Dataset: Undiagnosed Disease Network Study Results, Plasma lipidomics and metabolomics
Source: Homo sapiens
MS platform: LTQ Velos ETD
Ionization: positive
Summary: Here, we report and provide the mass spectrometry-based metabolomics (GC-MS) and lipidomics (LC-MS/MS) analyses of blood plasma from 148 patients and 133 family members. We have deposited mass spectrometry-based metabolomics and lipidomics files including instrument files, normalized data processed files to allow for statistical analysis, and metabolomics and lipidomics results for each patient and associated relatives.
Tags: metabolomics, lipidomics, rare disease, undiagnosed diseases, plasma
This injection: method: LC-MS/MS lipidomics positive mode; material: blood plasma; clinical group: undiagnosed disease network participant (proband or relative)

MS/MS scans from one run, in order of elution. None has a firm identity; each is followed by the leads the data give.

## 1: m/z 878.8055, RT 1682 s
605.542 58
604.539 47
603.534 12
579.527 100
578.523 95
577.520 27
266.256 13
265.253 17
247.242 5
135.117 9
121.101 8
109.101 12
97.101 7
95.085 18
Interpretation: Best ion formula, uncertain: C55H106NO6+. What was isolated is the M+2 isotope of that ion.

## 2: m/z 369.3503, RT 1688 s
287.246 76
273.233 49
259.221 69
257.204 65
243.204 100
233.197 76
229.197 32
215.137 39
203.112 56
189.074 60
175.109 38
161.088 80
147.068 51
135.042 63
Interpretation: Best ion formula, uncertain: C27H45+. A better scan would help confirm this. Some main peaks are unassigned, so the spectrum may be mixed.

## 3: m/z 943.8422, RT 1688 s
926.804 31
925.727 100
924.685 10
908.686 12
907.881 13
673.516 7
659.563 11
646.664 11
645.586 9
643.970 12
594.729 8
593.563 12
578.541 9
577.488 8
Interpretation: Best ion formula, uncertain: C59H111N2O6+. Another ion of the same compound would help confirm this.

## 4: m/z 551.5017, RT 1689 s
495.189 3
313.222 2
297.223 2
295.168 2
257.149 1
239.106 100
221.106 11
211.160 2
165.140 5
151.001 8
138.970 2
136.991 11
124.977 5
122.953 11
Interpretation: The ion is C35H67O4+. A better scan would help confirm this.

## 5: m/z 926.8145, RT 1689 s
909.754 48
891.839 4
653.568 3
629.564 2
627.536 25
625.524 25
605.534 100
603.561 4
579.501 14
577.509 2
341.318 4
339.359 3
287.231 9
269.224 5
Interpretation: The ion is C59H108NO6+. A better scan would help confirm this.

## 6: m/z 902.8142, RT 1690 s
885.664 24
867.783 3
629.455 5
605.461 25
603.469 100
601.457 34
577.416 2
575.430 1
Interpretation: The ion is C57H108NO6+. A better scan would help confirm this. Some main peaks are unassigned, so the spectrum may be mixed.

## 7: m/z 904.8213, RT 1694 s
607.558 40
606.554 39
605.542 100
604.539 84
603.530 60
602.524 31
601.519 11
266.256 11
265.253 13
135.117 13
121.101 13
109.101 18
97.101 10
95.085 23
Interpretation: Best ion formula, uncertain: C57H108NO6+. What was isolated is the M+2 isotope of that ion.

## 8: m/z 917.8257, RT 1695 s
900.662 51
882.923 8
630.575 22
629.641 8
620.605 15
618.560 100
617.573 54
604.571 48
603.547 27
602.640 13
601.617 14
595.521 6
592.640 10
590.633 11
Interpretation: Best ion formula, uncertain: C57H109N2O6+. Another ion of the same compound would help confirm this. (p = 0.85)

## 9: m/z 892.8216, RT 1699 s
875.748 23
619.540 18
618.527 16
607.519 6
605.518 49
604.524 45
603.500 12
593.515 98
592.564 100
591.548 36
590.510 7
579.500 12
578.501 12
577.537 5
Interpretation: Best ion formula, uncertain: C56H108NO6+. What was isolated is the M+2 isotope of that ion.

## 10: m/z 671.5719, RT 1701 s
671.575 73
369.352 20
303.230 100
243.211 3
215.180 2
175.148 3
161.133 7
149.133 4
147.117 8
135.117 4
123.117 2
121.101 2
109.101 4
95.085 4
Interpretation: Main product ions: 369.352 C27H45+, 303.230 C18H32NaO2+, 161.133 C12H17+, 147.117 C11H15+, 135.117 C10H15+. A weak lead: CE 18:2, C45H76O2, [M+Na]+. (p = 0.58)

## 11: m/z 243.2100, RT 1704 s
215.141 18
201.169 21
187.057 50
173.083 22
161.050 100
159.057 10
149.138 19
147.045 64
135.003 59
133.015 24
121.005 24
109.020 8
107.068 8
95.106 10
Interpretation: The ion is C18H27+. A better scan would help confirm this. Some main peaks are unassigned, so the spectrum may be mixed.

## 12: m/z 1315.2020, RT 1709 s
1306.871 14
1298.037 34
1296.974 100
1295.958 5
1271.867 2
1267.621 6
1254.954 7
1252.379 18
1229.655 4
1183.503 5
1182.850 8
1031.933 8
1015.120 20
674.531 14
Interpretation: The ion is C90H156NO4+. Another ion of the same compound would help confirm this. Some main peaks are unassigned, so the spectrum may be mixed.

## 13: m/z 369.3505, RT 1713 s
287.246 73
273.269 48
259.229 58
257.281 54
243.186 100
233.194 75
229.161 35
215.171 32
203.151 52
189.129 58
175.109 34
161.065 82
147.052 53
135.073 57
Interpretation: Best ion formula, uncertain: C27H45+. A better scan would help confirm this. Some main peaks are unassigned, so the spectrum may be mixed.

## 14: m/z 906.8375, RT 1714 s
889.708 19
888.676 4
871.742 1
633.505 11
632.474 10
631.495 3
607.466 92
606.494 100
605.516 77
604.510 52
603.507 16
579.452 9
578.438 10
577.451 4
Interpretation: Best ion formula, uncertain: C57H110NO6+. What was isolated is the M+2 isotope of that ion.

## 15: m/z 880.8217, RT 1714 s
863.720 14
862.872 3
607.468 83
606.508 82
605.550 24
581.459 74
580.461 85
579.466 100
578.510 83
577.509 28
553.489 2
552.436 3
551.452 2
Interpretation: Best ion formula, uncertain: C55H108NO6+. What was isolated is the M+2 isotope of that ion.

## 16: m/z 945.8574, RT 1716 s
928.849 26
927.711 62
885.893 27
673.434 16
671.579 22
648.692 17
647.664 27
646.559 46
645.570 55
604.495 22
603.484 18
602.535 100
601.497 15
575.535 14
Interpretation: Best ion formula, uncertain: C59H113N2O6+. Another ion of the same compound would help confirm this.

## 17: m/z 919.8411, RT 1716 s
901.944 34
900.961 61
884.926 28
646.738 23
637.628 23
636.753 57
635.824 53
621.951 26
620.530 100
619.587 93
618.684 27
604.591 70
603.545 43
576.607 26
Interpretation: Best ion formula, uncertain: C57H111N2O6+. Another ion of the same compound would help confirm this.

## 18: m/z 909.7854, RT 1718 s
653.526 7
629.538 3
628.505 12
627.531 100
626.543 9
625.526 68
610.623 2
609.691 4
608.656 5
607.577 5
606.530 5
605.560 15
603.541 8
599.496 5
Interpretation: Ion C57H106NaO6+, likely [M+Na]+ of C57H106O6; structure open. Likely class: Glycerolipids. A better scan would help confirm this. (p = 0.89)

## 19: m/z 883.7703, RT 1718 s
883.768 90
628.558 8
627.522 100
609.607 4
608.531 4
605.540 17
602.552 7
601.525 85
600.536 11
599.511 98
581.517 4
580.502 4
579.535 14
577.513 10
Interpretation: The ion is C55H104NaO6+. Another ion of the same compound would help confirm this. Some main peaks are unassigned, so the spectrum may be mixed.

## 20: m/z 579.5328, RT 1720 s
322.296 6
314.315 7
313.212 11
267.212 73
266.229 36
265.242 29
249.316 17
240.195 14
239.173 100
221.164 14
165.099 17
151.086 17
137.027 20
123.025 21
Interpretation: The ion is C37H71O4+. A better scan would help confirm this. Some main peaks are unassigned, so the spectrum may be mixed.

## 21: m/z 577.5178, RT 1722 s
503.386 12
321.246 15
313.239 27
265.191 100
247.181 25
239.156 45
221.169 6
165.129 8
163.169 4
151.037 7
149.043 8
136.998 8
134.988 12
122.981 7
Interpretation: The ion is C37H69O4+. A better scan would help confirm this. Some main peaks are unassigned, so the spectrum may be mixed.

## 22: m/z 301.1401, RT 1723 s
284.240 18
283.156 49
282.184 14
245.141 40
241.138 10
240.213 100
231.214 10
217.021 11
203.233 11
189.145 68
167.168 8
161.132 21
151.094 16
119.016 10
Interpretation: Best ion formula, uncertain: C16H22NaO4+. A better scan would help confirm this. Some main peaks are unassigned, so the spectrum may be mixed.

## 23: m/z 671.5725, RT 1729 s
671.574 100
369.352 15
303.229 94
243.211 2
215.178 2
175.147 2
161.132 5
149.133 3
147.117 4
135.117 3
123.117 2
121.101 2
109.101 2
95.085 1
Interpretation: Fragments: 369.352 C27H45+, 303.229 C18H32NaO2+. A weak lead: CE 18:2, C45H76O2, [M+Na]+. (p = 0.58)

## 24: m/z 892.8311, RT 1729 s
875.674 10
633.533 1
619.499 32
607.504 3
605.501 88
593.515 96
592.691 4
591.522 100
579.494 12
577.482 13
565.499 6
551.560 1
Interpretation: The ion is C56H110NO6+. A better scan would help confirm this. (p = 0.98)

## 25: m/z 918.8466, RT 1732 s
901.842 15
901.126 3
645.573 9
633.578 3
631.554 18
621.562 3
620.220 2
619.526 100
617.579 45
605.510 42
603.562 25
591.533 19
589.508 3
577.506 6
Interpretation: Best ion formula, uncertain: C58H112NO6+. A better scan would help confirm this.

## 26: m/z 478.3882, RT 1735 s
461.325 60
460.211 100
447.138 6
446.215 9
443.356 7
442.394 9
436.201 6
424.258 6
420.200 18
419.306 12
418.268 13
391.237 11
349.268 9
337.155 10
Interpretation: Best ion formula, uncertain: C29H52NO4+. A better scan would help confirm this. Some main peaks are unassigned, so the spectrum may be mixed.

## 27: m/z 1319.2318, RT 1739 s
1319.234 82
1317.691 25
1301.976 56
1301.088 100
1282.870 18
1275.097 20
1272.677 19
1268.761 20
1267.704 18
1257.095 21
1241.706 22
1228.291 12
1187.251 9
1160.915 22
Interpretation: Best ion formula, uncertain: C90H160NO4+. Another ion of the same compound would help confirm this. Some main peaks are unassigned, so the spectrum may be mixed.

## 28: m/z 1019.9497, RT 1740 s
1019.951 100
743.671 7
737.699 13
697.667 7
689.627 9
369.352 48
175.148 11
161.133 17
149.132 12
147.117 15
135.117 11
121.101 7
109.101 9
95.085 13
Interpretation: Ion C72H123O2+, likely [M+H]+ of C72H122O2; structure open. A better scan would help confirm this. (p = 0.71).
Structure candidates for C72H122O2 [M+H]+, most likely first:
  CC(C)CCCC(C)C1CCC2C3CC=C4CC(CCCCCCCCC=CCCCCCCCC(=O)OC5CCC6(C)C(=CCC7C6CCC6(C)C(C(C)CCCC(C)C)CCC76)C5)CCC4(C)C3CCC12C, p=0.25
  other, p=0.75

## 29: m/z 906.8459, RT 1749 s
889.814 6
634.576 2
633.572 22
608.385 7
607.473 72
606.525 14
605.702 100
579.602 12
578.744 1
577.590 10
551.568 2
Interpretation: Best ion formula, uncertain: C57H112NO6+.
